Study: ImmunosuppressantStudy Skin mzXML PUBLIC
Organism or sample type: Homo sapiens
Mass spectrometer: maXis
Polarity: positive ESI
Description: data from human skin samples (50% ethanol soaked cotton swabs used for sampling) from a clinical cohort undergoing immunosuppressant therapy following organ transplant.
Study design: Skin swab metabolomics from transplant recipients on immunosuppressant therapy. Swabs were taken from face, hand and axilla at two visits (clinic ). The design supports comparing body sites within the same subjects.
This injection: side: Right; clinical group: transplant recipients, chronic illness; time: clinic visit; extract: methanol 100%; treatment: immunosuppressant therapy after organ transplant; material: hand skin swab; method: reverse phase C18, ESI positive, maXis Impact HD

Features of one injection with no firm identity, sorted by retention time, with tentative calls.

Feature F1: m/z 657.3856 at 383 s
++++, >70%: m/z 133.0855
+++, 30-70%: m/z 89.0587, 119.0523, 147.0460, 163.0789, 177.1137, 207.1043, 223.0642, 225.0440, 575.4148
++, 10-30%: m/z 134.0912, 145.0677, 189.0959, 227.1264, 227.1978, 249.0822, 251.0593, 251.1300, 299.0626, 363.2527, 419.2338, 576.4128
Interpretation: Fragments with one fitting formula: 89.0587 C4H9O2+. Possible markers: 89.0587 (polyethylene glycol unit). No confident formula. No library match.

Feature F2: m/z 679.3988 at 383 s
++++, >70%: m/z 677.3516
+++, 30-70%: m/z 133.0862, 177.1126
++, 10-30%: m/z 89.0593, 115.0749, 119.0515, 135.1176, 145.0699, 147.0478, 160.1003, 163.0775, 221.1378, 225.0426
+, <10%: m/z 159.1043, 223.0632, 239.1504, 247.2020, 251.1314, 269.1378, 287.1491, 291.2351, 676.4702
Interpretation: Fragments with one fitting formula: 135.1176 C10H15+, 89.0593 C4H9O2+. No confident formula. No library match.

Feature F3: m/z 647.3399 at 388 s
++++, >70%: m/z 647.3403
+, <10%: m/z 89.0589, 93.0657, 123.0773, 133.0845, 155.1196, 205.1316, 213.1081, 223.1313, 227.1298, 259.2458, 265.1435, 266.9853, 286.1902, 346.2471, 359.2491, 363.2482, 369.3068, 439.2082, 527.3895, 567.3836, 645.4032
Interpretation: Mass differences fit SO3 to 567.3836. Fragments with one fitting formula: 89.0589 C4H9O2+. Possible markers: 89.0589 (polyethylene glycol unit). No confident formula. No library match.

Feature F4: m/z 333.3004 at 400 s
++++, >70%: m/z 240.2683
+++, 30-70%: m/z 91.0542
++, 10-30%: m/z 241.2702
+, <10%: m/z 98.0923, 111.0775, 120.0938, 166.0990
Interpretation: Fragments with one fitting formula: 91.0542 C7H7+. Possible markers: 91.0542 (benzyl or tropylium). Formula candidates: C20H37N4+ (65% of fragment height). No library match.

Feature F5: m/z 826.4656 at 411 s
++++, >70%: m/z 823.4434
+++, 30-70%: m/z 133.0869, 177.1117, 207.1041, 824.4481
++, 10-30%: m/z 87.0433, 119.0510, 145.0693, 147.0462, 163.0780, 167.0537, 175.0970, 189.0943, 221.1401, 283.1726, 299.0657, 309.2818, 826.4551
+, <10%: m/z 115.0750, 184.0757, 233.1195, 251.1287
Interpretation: Fragments with one fitting formula: 87.0433 C4H7O2+. No confident formula. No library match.

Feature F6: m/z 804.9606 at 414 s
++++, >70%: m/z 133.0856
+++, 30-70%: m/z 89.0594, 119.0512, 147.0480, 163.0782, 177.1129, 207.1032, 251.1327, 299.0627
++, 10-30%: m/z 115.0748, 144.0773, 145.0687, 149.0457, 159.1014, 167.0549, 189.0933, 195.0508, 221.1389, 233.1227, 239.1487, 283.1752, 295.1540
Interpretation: Fragments with one fitting formula: 89.0594 C4H9O2+. Possible markers: 89.0594 (polyethylene glycol unit). No confident formula. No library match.

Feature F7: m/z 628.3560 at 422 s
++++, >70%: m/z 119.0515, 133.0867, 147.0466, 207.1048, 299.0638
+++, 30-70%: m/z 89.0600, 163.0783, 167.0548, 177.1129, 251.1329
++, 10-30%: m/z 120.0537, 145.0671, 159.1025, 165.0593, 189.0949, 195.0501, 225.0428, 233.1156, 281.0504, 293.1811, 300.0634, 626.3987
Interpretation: Fragments with one fitting formula: 159.1025 C8H15O3+, 89.0600 C4H9O2+. Possible markers: 89.0600 (polyethylene glycol unit). No confident formula. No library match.

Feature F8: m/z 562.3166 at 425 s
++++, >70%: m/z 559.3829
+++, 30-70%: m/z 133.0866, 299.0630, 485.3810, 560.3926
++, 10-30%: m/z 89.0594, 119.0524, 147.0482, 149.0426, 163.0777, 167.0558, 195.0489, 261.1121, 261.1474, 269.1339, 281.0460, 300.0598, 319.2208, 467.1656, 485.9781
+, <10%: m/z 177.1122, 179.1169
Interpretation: Fragments with one fitting formula: 89.0594 C4H9O2+. No confident formula. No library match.

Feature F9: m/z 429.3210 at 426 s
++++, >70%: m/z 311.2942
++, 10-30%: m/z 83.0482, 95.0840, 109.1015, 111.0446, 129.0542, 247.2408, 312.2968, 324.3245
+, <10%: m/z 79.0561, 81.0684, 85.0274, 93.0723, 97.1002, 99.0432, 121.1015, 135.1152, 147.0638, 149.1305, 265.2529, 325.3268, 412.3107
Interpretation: Fragments with one fitting formula: 121.1015 C9H13+, 111.0446 C6H7O2+, 109.1015 C8H13+, 97.1002 C7H13+. No confident formula. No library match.

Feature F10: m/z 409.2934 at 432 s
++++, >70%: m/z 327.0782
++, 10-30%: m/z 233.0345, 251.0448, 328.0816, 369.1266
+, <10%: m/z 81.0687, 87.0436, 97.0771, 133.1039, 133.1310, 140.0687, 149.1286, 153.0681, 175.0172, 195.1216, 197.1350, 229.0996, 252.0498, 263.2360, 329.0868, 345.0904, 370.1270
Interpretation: Ion formula probably C24H41O5+. This scan alone may not settle the call. Much of the strong signal is not assigned to this ion.

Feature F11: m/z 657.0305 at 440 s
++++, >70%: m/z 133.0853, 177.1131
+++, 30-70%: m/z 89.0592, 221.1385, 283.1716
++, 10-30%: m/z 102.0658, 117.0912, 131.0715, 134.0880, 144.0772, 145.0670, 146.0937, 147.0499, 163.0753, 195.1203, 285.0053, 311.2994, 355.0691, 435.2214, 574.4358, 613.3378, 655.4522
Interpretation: Fragments with one fitting formula: 102.0658 C3H8N3O+, 89.0592 C4H9O2+. Possible markers: 89.0592 (polyethylene glycol unit). No confident formula. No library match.

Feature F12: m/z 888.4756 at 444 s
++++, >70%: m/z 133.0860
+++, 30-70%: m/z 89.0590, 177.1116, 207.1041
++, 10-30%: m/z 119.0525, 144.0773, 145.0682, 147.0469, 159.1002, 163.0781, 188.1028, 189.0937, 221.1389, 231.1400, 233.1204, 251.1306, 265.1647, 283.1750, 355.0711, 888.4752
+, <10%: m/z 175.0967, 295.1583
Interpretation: Fragments with one fitting formula: 89.0590 C4H9O2+. Possible markers: 89.0590 (polyethylene glycol unit). No confident formula. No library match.

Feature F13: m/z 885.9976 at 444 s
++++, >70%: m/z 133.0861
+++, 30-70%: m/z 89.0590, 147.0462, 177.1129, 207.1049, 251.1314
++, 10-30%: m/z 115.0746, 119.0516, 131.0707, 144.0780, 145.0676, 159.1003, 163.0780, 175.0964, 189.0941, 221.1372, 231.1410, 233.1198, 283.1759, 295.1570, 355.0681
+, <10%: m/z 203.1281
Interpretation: Fragments with one fitting formula: 131.0707 C6H11O3+, 89.0590 C4H9O2+. Possible markers: 89.0590 (polyethylene glycol unit). No confident formula. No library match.

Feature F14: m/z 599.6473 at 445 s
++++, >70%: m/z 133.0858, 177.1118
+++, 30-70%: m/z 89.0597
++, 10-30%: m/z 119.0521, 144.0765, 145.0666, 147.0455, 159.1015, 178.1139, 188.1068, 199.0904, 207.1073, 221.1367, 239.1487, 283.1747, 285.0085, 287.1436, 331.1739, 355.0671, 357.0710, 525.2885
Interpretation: Fragments with one fitting formula: 144.0765 C5H10N3O2+, 89.0597 C4H9O2+. Possible markers: 89.0597 (polyethylene glycol unit). No confident formula. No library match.

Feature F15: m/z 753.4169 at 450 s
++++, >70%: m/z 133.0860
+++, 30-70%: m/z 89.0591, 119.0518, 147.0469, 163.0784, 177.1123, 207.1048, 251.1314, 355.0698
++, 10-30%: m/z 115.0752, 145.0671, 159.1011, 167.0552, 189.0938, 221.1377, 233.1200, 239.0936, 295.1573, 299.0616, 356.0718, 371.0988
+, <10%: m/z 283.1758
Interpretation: Fragments with one fitting formula: 89.0591 C4H9O2+. Possible markers: 89.0591 (polyethylene glycol unit). No confident formula. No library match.

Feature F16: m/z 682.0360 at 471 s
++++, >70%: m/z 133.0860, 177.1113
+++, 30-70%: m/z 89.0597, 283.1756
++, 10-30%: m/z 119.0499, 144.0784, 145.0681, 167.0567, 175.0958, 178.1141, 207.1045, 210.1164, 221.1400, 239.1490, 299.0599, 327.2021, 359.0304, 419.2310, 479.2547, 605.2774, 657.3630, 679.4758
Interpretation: Fragments with one fitting formula: 89.0597 C4H9O2+. Possible markers: 89.0597 (polyethylene glycol unit). No confident formula. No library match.

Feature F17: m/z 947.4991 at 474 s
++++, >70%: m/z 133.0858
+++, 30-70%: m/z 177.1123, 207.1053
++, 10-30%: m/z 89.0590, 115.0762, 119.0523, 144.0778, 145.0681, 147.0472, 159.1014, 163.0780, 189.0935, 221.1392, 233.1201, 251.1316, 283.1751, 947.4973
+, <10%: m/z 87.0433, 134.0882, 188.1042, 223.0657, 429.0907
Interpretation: Fragments with one fitting formula: 115.0762 C6H11O2+, 89.0590 C4H9O2+, 87.0433 C4H7O2+. Possible markers: 89.0590 (polyethylene glycol unit). No confident formula. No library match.

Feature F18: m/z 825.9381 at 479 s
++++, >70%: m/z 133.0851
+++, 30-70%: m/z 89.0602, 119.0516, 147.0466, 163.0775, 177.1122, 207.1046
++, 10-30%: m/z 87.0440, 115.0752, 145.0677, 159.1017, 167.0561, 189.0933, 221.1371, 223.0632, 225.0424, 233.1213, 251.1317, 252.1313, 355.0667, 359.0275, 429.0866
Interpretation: Fragments with one fitting formula: 89.0602 C4H9O2+, 87.0440 C4H7O2+. Possible markers: 89.0602 (polyethylene glycol unit). No confident formula. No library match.

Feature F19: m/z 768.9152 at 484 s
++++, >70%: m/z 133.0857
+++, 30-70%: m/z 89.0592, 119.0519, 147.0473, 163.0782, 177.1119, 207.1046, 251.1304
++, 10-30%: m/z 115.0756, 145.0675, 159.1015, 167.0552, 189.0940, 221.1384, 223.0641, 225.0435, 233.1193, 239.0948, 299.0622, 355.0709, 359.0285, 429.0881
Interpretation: Fragments with one fitting formula: 89.0592 C4H9O2+. Possible markers: 89.0592 (polyethylene glycol unit). No confident formula. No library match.

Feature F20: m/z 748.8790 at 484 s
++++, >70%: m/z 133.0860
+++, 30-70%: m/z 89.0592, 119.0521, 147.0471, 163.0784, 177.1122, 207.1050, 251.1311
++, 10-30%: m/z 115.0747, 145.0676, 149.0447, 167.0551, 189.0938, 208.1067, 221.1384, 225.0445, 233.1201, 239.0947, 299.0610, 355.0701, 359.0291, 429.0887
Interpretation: Fragments with one fitting formula: 89.0592 C4H9O2+. Possible markers: 89.0592 (polyethylene glycol unit). No confident formula. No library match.

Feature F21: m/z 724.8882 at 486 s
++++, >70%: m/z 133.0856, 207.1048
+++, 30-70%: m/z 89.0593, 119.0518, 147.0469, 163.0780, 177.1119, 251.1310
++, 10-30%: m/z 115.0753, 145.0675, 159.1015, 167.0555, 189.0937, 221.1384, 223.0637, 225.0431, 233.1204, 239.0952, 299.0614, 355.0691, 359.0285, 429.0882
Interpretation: Fragments with one fitting formula: 89.0593 C4H9O2+. Possible markers: 89.0593 (polyethylene glycol unit). No confident formula. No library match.

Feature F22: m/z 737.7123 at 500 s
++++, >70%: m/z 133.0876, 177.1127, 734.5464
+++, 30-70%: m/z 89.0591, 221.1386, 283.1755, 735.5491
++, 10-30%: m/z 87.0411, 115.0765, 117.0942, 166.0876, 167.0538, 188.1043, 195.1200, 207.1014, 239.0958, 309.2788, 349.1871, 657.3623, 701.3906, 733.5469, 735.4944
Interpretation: Fragments with one fitting formula: 89.0591 C4H9O2+. Possible markers: 89.0591 (polyethylene glycol unit). No confident formula. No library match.
